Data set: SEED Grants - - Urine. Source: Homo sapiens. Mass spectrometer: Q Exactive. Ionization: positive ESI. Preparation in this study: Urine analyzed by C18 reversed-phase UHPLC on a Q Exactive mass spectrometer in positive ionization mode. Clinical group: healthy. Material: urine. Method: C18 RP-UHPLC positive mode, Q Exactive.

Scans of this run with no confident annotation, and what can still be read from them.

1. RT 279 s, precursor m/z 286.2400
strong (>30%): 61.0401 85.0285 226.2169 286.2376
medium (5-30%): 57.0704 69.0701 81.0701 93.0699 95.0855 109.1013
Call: Low-mass fragments fit 85.0285 C4H5O2+, 81.0701 C6H9+, 69.0701 C5H9+, 57.0704 C4H9+.

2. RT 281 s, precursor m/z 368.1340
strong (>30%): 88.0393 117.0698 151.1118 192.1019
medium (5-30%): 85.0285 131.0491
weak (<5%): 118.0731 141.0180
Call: Tentative composition C17H22NO8+. Confidence 0.58.
Annotated peaks: 192.1019: C11H14NO2+ (loss of C6H8O6) | 151.1118: C10H15O+ | 131.0491: C9H7O+ | 117.0698: C9H9+ | 88.0393: C3H6NO2+ | 85.0285: C4H5O2+

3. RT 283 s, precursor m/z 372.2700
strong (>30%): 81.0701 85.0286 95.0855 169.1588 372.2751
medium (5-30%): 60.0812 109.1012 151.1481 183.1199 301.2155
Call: Low-mass fragments fit 169.1588 C11H21O+, 151.1481 C11H19+, 109.1012 C8H13+, 95.0855 C7H11+, 85.0286 C4H5O2+, 81.0701 C6H9+, 60.0812 C3H10N+. Possible markers: 85.0286 (the acylcarnitine marker).

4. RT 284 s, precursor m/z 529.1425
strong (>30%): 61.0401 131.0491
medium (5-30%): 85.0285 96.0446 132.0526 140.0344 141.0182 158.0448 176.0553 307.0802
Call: Low-mass fragments fit 158.0448 C6H8NO4+, 141.0182 C6H5O4+, 140.0344 C6H6NO3+, 96.0446 C5H6NO+, 85.0285 C4H5O2+. Ranked ion formulas (unconfirmed): C23H26N2NaO11+ (score 0.27, explains 91%); C19H30ClN2O13+ (score 0.14, explains 94%).

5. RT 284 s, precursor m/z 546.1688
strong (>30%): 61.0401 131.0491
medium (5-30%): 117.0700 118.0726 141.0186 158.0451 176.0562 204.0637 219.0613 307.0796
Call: Low-mass fragments fit 141.0186 C6H5O4+, 117.0700 C9H9+.

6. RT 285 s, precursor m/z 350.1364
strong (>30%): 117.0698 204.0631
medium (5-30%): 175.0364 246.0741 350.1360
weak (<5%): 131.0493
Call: Tentative composition C19H21NNaO4+. This ion alone may not settle the call. Confidence 0.52.
Annotated peaks: 350.1360: C19H21NNaO4+ (precursor) | 246.0741: C11H13NNaO4+ (loss of C8H8) | 204.0631: C9H11NNaO3+ (loss of C10H10O) | 175.0364: C8H8NaO3+ (loss of C11H13NO) | 131.0493: C9H7O+ | 117.0698: C9H9+

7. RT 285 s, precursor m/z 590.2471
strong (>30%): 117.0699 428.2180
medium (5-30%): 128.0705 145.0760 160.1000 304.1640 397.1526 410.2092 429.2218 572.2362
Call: Low-mass fragments fit 145.0760 C9H9N2+, 128.0705 C6H10NO2+, 117.0699 C9H9+. Ranked ion formulas (unconfirmed): C30H37N3NaO8+ (score 0.29, explains 100%).

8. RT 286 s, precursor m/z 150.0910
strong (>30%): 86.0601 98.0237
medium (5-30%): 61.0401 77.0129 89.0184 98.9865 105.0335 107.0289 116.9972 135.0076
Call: Tentative composition C9H12NO+. The call may need more than this one scan. Some main peaks are unassigned, so the spectrum may be mixed.

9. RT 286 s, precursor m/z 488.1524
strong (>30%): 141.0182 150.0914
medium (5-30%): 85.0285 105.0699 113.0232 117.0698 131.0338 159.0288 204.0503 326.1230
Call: Low-mass fragments fit 159.0288 C6H7O5+, 150.0914 C9H12NO+, 117.0698 C9H9+, 113.0232 C5H5O3+, 105.0699 C8H9+, 85.0285 C4H5O2+. Ranked ion formulas (unconfirmed): C22H27NNaO10+ (score 0.14, explains 97%); C24H26NO10+ (score 0.09, explains 97%).

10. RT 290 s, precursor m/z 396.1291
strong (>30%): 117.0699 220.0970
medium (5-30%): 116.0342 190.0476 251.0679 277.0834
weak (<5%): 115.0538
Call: Precursor loses C6H8O6 to 220.0970. Low-mass fragments fit 117.0699 C9H9+, 116.0342 C4H6NO3+.

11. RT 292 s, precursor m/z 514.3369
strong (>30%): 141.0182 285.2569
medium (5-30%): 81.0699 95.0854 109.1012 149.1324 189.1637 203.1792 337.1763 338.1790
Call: [M+NH4]+ of C27H44O8; a weak lead is Pregnanediol glucuronide, CC(O)C1CCC2C3CCC4CC(OC5OC(C(=O)O)C(O)C(O)C5O)CCC4(C)C3CCC12C or something close to it. Confidence 0.56.
Possible structures for C27H44O8 [M+NH4]+ (probability): Pregnanediol glucuronide, CC(O)C1CCC2C3CCC4CC(OC5OC(C(=O)O)C(O)C(O)C5O)CCC4(C)C3CCC12C, p=0.56 | CC(O)C1CCC2C3CCC4CC(OC5C(O)OC(C(=O)O)C(O)C5O)CCC4(C)C3CCC12C, p=0.04 | CC1CC2CC(OC3OC(C(=O)O)C(O)C(O)C3O)CCC2(C)C2CCC3(C)C(CCC3(C)O)C12, p=0.03 | CC(OC1OC(C(=O)O)C(O)C(O)C1O)C1CCC2C3CCC4CC(O)CCC4(C)C3CCC12C (in silico), p=0.03 | something else, p=0.34
Annotated peaks: 285.2569: C21H33+ | 203.1792: C15H23+ | 189.1637: C14H21+ | 149.1324: C11H17+ | 141.0182: C6H5O4+ | 109.1012: C8H13+ | 95.0854: C7H11+ | 81.0699: C6H9+

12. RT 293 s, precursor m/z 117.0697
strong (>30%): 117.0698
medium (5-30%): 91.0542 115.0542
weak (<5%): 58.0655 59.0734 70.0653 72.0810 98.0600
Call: Composition C9H9+; not identified further.

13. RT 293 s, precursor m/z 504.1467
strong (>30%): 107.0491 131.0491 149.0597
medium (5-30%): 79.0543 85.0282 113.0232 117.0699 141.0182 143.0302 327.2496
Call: Low-mass fragments fit 141.0182 C6H5O4+, 117.0699 C9H9+, 113.0232 C5H5O3+, 107.0491 C7H7O+, 85.0282 C4H5O2+, 79.0543 C6H7+. Ranked ion formulas (unconfirmed): C19H26N3O13+ (score 0.16, explains 90%).

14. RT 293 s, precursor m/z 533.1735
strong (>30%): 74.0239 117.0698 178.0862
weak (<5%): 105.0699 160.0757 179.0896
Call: Low-mass fragments fit 117.0698 C9H9+, 74.0239 C2H4NO2+.

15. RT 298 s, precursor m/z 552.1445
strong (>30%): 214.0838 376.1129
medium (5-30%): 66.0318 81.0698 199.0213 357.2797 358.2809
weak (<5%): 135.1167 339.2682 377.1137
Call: Precursor loses C6H8O6 to 376.1129. Low-mass fragments fit 81.0698 C6H9+. Ranked ion formulas (unconfirmed): C19H32NNaO14P+ (score 0.22, explains 74%).

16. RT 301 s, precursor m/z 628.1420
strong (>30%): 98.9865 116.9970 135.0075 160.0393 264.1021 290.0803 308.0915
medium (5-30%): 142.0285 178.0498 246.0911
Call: Ranked ion formulas (unconfirmed): C27H31ClNO14+ (score 0.11, explains 92%).

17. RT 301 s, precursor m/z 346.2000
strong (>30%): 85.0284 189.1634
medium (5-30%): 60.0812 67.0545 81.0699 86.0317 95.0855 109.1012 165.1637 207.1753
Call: Low-mass fragments fit 165.1637 C12H21+, 109.1012 C8H13+, 95.0855 C7H11+, 85.0284 C4H5O2+, 81.0699 C6H9+, 67.0545 C5H7+, 60.0812 C3H10N+. Possible markers: 85.0284 (the acylcarnitine marker). Ranked ion formulas (unconfirmed): C20H28NO4+ (score 0.48, explains 82%).

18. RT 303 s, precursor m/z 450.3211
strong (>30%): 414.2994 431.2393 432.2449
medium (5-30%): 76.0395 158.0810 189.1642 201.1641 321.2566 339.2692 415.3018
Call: Likely Glycoursodeoxycholic acid, CC(CCC(=O)NCC(=O)O)C1CCC2C3C(O)CC4CC(O)CCC4(C)C3CCC12C or a close isomer (C26H43NO5, [M+H]+). Class: Steroids and steroid derivatives. Confidence 0.86.
Annotated peaks: 414.2994: C26H40NO3+ (loss of 2 H2O) | 339.2692: C24H35O+ (loss of C2H9NO4) | 321.2566: C24H33+ (loss of C2H11NO5) | 201.1641: C15H21+ | 189.1642: C14H21+ | 158.0810: C7H12NO3+ | 76.0395: C2H6NO2+

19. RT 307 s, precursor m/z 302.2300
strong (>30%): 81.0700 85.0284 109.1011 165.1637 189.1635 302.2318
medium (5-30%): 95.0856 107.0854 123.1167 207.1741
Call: Tentative composition C16H32NO4+. Confidence 0.72.
Annotated peaks: 302.2318: C16H32NO4+ (precursor) | 207.1741: C14H23O+ (loss of C2H9NO3) | 189.1635: C14H21+ (loss of C2H11NO4) | 165.1637: C12H21+ (loss of C4H11NO4) | 123.1167: C9H15+ (loss of C7H17NO4) | 109.1011: C8H13+ (loss of C8H19NO4) | 107.0854: C8H11+ (loss of C8H21NO4) | 95.0856: C7H11+ | 85.0284: C4H5O2+ | 81.0700: C6H9+

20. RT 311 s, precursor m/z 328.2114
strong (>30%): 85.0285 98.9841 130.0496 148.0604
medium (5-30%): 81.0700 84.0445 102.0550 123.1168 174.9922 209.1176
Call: Composition C17H30NO5+; not identified further. Class: Carboxylic acids and derivatives. Confidence 0.99.
Annotated peaks: 209.1176: C12H17O3+ (loss of C5H13NO2) | 148.0604: C5H10NO4+ (loss of C12H20O) | 130.0496: C5H8NO3+ (loss of C12H22O2) | 123.1168: C9H15+ | 102.0550: C4H8NO2+ | 85.0285: C4H5O2+ | 84.0445: C4H6NO+ | 81.0700: C6H9+

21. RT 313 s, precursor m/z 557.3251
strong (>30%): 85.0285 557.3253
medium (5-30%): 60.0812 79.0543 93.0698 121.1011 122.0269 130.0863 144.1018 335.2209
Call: Low-mass fragments fit 144.1018 C7H14NO2+, 130.0863 C6H12NO2+, 121.1011 C9H13+, 93.0698 C7H9+, 85.0285 C4H5O2+, 79.0543 C6H7+, 60.0812 C3H10N+. Possible markers: 85.0285 (the acylcarnitine marker). Ranked ion formulas (unconfirmed): C28H49N2O7S+ (score 0.21, explains 100%).

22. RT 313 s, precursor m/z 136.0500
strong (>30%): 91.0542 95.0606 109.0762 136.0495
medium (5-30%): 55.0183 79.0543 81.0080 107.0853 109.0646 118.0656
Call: Low-mass fragments fit 91.0542 C7H7+, 79.0543 C6H7+, 55.0183 C3H3O+. Possible markers: 91.0542 (benzyl or tropylium).

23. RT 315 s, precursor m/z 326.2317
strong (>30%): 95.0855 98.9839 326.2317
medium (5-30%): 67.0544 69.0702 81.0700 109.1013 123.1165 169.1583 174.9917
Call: Tentative composition C18H32NO4+. This ion alone may not settle the call. Confidence 0.63.
Annotated peaks: 326.2317: C18H32NO4+ (precursor) | 169.1583: C11H21O+ (loss of C7H11NO3) | 123.1165: C9H15+ | 109.1013: C8H13+ | 95.0855: C7H11+ | 81.0700: C6H9+ | 69.0702: C5H9+ | 67.0544: C5H7+

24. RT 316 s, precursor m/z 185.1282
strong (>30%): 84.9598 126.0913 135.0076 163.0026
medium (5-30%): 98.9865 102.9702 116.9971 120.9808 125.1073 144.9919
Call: C9H17N2O2+; most likely C9H16N2O2 as [M+H]+. No structure assigned. Some main peaks are unassigned, so the spectrum may be mixed.

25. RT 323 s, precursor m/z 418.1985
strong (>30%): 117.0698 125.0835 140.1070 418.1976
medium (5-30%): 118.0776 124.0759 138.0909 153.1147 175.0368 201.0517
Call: Ranked ion formulas (unconfirmed): C19H33NO7P+ (score 0.54, explains 84%); C24H29NNaO4+ (score 0.10, explains 88%). If C19H33NO7P+: peaks explained: 201.0517 C5H14O6P+, 175.0368 C3H12O6P+, 140.1070 C8H14NO+, 138.0909 C8H12NO+, 124.0759 C7H10NO+, 117.0698 C9H9+.

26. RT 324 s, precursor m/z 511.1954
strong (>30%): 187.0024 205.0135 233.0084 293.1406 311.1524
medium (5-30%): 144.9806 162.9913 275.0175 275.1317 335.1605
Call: Unknown.

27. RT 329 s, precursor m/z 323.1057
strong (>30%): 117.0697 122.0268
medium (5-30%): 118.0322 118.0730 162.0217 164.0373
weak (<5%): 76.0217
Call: Tentative composition C15H19N2O4S+. Class: Carboxylic acids and derivatives. Confidence 0.58.
Annotated peaks: 164.0373: C5H10NO3S+ (loss of C10H9NO) | 162.0217: C5H8NO3S+ (loss of C10H11NO) | 122.0268: C3H8NO2S+ | 118.0322: C4H8NOS+ | 117.0697: C9H9+

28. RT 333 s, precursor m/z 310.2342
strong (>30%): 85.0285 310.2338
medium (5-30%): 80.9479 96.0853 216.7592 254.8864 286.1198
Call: Composition C16H33NNaO3+; not identified further. This ion alone may not settle the call.

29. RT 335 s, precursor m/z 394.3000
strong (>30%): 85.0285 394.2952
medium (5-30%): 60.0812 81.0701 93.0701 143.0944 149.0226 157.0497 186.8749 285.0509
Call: Low-mass fragments fit 157.0497 C7H9O4+, 93.0701 C7H9+, 85.0285 C4H5O2+, 81.0701 C6H9+, 60.0812 C3H10N+. Possible markers: 85.0285 (the acylcarnitine marker).

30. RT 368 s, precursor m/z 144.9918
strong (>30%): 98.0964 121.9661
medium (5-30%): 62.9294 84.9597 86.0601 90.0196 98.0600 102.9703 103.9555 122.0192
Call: Not annotated.

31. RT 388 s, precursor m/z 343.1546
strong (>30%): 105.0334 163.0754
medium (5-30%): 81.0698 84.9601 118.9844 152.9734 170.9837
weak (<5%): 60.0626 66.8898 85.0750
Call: [M+H]+ of C20H22O5; best candidate, uncertain: Di(propylene glycol) dibenzoate, CC(COCC(C)OC(=O)c1ccccc1)OC(=O)c1ccccc1. Class: Benzene and substituted derivatives. Confidence 0.51.
Possible structures for C20H22O5 [M+H]+ (probability): Di(propylene glycol) dibenzoate, CC(COCC(C)OC(=O)c1ccccc1)OC(=O)c1ccccc1, p=0.51 | 2-(2-benzoyloxypropoxy)propyl benzoate, CC(COC(=O)c1ccccc1)OCC(C)OC(=O)c1ccccc1, p=0.22 | 3-(3-benzoyloxypropoxy)propyl benzoate, O=C(OCCCOCCCOC(=O)c1ccccc1)c1ccccc1, p=0.12 | 2-(1-benzoyloxypropan-2-yloxy)propyl benzoate, CC(COC(=O)c1ccccc1)OC(C)COC(=O)c1ccccc1, p=0.06 | something else, p=0.09
Annotated peaks: 163.0754: C10H11O2+ (loss of C10H12O3) | 105.0334: C7H5O+ | 81.0698: C6H9+

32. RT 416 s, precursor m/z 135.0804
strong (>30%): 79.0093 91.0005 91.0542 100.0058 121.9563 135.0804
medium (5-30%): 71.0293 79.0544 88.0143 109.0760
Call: Tentative composition C9H11O+. This scan alone may not settle the call. Some main peaks are unassigned, so the spectrum may be mixed.

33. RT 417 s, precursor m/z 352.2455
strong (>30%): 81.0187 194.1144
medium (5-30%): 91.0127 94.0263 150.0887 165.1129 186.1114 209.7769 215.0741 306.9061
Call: C18H35NNaO4+; most likely C18H35NO4 as [M+Na]+. No structure assigned. Confidence 0.74.
Possible structures for C18H35NO4 [M+Na]+ (probability): CCCCCCCCC1OOC(CCCCCCCC(N)=O)O1 (in silico), p=0.19 | something else, p=0.81
Annotated peaks: 194.1144: C9H17NNaO2+ (loss of C9H18O2) | 165.1129: C7H17O4+ (loss of C11H18NNa) | 150.0887: C7H13NNaO+ | 94.0263: C3H5NNaO+ | 81.0187: CH5O4+

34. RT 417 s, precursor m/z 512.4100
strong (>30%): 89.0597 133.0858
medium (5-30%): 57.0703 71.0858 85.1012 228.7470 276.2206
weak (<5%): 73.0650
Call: Low-mass fragments fit 133.0858 C6H13O3+, 89.0597 C4H9O2+, 85.1012 C6H13+, 71.0858 C5H11+, 57.0703 C4H9+. Possible markers: 133.0858 (polyethylene glycol unit), 89.0597 (polyethylene glycol unit).
